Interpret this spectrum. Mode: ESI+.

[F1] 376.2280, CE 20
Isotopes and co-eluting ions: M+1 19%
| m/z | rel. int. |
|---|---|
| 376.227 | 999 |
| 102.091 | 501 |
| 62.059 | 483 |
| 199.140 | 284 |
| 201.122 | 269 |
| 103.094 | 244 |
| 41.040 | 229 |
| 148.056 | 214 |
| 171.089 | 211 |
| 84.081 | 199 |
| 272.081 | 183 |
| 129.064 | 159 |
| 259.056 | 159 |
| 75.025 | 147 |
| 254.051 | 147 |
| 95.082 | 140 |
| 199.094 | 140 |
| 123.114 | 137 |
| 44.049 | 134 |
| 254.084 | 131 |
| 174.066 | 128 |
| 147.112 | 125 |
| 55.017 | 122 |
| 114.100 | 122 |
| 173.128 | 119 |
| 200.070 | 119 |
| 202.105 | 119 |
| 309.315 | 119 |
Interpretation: Fragments with one fitting formula: 84.081 C5H10N+, 62.059 C2H8NO+, 55.017 C3H3O+, 44.049 C2H6N+, 41.040 C3H5+. RT = 5.4 min

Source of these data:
Organism or sample type: Homo sapiens
MS platform: Bruker TIMS tof MS
Preparation in this study: Urine centrifuged, passed through 10 kDa FASP membrane (filtrate and residue collected) or left untreated, water-diluted; reversed-phase C18 LC, Bruker timsTOF/QTOF, positive mode, auto-MS/MS.
Material: urine
Extract: FASP filtrate
Sample metadata: factor: Metabolite peak Area; chromatography: Reversed phase; Bruker Intensity Solo 1.8 C18-2 (2.1 × 100 mm 1.8 μm 90 Å); sample source: Urine
Dataset: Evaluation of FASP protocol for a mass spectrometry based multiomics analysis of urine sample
